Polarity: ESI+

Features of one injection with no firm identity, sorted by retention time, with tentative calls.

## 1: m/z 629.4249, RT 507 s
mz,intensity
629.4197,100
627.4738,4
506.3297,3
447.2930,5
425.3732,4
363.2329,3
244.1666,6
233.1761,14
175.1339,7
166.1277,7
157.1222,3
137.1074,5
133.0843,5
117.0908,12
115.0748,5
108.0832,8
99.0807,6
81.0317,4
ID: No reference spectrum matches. Formula: undetermined. Small ions: 157.1222 C9H17O2+, 137.1074 C8H13N2+, 117.0908 C6H13O2+, 99.0807 C6H11O+.

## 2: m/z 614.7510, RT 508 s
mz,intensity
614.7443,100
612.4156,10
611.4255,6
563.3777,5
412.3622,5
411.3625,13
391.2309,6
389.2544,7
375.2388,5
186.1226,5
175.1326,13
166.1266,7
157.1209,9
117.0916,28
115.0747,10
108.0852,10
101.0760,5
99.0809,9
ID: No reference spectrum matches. Formula: undetermined. Small ions: 117.0916 C6H13O2+, 99.0809 C6H11O+.

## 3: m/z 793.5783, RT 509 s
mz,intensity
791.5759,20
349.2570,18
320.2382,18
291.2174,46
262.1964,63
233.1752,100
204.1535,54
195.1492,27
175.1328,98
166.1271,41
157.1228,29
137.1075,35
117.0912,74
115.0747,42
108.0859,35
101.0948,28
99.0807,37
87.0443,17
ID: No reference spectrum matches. Formula: undetermined. Small ions: 157.1228 C9H17O2+, 137.1075 C8H13N2+, 117.0912 C6H13O2+, 99.0807 C6H11O+, 87.0443 C4H7O2+.

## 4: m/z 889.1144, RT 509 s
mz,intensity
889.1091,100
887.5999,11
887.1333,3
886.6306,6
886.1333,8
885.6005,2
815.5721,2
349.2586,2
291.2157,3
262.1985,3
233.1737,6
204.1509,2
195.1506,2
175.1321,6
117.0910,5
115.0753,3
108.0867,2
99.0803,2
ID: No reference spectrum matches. Formula: undetermined. Small ions: 117.0910 C6H13O2+, 115.0753 C6H11O2+, 99.0803 C6H11O+.

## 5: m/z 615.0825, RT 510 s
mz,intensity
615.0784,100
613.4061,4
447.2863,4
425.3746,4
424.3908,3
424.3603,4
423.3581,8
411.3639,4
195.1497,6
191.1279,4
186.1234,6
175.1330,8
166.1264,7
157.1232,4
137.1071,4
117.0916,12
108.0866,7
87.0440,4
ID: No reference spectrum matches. Formula: undetermined. Small ions: 137.1071 C8H13N2+, 117.0916 C6H13O2+, 87.0440 C4H7O2+.

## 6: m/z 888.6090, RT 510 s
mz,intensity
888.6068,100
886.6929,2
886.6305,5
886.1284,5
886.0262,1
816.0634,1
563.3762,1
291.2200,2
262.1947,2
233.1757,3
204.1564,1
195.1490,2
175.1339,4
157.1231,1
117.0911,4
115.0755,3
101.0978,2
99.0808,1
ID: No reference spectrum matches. Formula: undetermined. Small ions: 117.0911 C6H13O2+, 115.0755 C6H11O2+, 99.0808 C6H11O+.

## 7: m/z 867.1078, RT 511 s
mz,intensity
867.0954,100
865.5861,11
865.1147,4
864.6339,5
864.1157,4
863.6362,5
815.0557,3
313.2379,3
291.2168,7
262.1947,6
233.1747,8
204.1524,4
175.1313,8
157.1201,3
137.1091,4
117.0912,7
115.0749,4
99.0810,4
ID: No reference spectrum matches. Formula: undetermined. Small ions: 117.0912 C6H13O2+, 99.0810 C6H11O+.

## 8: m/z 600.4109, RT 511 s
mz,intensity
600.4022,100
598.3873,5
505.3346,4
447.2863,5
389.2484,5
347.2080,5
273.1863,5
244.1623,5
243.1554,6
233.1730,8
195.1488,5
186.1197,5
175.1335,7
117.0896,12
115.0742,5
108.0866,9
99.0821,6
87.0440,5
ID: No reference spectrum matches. Formula: undetermined. Small ions: 87.0440 C4H7O2+.

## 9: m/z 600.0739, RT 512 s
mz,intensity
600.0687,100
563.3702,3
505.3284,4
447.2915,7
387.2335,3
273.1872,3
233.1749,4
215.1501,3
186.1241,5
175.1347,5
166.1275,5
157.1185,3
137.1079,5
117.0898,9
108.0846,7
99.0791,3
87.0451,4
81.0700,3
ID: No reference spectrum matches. Formula: undetermined. Small ions: 137.1079 C8H13N2+, 81.0700 C6H9+.

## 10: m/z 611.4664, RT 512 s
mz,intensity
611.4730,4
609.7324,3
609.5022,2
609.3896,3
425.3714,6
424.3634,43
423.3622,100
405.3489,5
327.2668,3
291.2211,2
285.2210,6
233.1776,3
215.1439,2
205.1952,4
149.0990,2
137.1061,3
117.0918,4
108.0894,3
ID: Tentative composition C39H63O5+. (p = 0.83).
Ranked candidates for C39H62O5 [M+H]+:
C=CC1C2CCC(O2)C1C(O)OC1CCC2(C)C(CCC3(C)C2CC=C2C4CC(C)(C(O)OC)CCC4(C)CCC23C)C1C (0.14)
COC(C)(C)CCCC(C)(O)C1CCC2(C)C1C(O)CC1C3(C)CCC(OC(=O)c4cccc(C)c4)C(C)(C)C3CCC12C (0.04)
none of these (0.82)
Fragment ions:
205.1952 C15H25+
285.2210 C20H29O+
423.3622 C30H47O+
611.4730 precursor

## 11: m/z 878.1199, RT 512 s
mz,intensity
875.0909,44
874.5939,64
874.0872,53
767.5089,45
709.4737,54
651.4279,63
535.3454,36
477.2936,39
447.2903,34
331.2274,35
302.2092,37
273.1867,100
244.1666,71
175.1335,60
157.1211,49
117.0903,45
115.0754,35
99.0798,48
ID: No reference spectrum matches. Formula: undetermined. Small ions: 115.0754 C6H11O2+.

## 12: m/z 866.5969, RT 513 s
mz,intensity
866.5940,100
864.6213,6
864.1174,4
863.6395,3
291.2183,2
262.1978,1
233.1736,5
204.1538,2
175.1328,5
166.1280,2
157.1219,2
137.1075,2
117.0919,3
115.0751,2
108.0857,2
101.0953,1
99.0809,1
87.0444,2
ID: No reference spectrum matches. Formula: undetermined. Small ions: 137.1075 C8H13N2+, 99.0809 C6H11O+, 87.0444 C4H7O2+.

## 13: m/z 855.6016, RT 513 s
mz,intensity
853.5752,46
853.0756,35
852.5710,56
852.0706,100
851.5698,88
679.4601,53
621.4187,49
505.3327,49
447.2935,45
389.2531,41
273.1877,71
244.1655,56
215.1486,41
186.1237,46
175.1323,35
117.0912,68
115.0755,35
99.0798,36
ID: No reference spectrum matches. Formula: undetermined. Small ions: 117.0912 C6H13O2+, 115.0755 C6H11O2+.

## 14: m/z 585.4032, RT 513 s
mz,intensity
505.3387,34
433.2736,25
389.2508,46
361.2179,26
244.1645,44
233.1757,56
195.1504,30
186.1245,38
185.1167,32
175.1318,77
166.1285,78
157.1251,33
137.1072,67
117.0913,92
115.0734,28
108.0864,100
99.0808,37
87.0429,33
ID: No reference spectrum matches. Formula: undetermined. Small ions: 137.1072 C8H13N2+, 117.0913 C6H13O2+, 99.0808 C6H11O+.

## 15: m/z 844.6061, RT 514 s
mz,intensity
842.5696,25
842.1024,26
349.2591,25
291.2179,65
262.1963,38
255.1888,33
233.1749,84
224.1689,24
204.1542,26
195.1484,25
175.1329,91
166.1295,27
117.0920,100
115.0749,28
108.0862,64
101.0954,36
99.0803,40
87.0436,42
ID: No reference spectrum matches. Formula: undetermined. Small ions: 99.0803 C6H11O+, 87.0436 C4H7O2+.

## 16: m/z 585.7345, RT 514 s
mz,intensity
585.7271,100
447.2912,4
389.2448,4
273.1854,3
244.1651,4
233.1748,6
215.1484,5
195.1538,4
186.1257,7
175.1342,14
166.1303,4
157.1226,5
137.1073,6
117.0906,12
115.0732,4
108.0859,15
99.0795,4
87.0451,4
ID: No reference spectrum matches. Formula: undetermined. Small ions: 157.1226 C9H17O2+, 137.1073 C8H13N2+.

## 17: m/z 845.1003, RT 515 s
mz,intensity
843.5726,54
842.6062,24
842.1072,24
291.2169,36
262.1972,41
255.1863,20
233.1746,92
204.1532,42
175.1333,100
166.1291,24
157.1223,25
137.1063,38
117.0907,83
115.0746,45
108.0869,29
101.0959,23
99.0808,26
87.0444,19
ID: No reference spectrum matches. Formula: undetermined. Small ions: 157.1223 C9H17O2+, 101.0959 C6H13O+, 99.0808 C6H11O+, 87.0444 C4H7O2+.

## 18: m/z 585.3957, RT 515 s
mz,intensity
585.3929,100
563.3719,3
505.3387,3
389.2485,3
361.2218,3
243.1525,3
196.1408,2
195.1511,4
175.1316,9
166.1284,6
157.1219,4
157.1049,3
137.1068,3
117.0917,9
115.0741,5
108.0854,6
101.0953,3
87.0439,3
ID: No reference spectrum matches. Formula: undetermined. Small ions: 137.1068 C8H13N2+, 117.0917 C6H13O2+, 87.0439 C4H7O2+.

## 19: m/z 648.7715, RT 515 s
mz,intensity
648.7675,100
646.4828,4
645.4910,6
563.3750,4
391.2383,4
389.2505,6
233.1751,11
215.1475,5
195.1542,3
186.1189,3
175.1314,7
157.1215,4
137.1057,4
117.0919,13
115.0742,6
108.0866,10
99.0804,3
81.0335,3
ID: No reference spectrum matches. Formula: undetermined. Small ions: 99.0804 C6H11O+, 81.0335 C5H5O+.

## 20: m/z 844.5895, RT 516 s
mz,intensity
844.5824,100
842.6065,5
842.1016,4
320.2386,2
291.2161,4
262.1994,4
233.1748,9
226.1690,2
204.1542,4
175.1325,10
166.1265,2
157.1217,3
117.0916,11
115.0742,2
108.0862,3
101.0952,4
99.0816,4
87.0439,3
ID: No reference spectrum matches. Formula: undetermined. Small ions: 117.0916 C6H13O2+, 87.0439 C4H7O2+.

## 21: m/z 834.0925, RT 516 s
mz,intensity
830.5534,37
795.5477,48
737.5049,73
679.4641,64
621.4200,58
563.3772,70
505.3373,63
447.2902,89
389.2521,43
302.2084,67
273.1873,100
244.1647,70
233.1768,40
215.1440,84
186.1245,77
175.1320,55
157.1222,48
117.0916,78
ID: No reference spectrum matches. Formula: undetermined. Small ions: 157.1222 C9H17O2+, 117.0916 C6H13O2+.

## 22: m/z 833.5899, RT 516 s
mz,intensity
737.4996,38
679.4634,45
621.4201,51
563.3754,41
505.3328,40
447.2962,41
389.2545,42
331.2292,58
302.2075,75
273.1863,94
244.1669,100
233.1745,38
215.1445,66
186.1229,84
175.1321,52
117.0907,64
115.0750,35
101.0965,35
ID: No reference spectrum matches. Formula: undetermined. Small ions: 101.0965 C6H13O+.

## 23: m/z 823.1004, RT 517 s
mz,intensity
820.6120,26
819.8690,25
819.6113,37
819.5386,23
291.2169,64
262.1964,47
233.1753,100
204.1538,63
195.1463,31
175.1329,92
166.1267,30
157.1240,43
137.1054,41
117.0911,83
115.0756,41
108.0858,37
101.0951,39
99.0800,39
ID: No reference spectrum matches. Formula: undetermined. Small ions: 117.0911 C6H13O2+, 115.0756 C6H11O2+.

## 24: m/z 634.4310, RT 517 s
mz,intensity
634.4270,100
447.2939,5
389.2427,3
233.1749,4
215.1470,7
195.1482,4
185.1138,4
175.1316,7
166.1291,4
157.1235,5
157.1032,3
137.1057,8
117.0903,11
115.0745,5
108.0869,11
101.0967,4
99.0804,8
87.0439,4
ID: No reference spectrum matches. Formula: undetermined. Small ions: 101.0967 C6H13O+, 99.0804 C6H11O+, 87.0439 C4H7O2+.

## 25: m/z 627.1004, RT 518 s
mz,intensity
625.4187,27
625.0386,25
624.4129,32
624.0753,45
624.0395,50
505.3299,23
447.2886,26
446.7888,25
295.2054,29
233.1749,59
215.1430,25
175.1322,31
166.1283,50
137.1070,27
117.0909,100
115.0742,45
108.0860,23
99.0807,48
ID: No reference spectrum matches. Formula: undetermined. Small ions: 137.1070 C8H13N2+, 117.0909 C6H13O2+, 99.0807 C6H11O+.
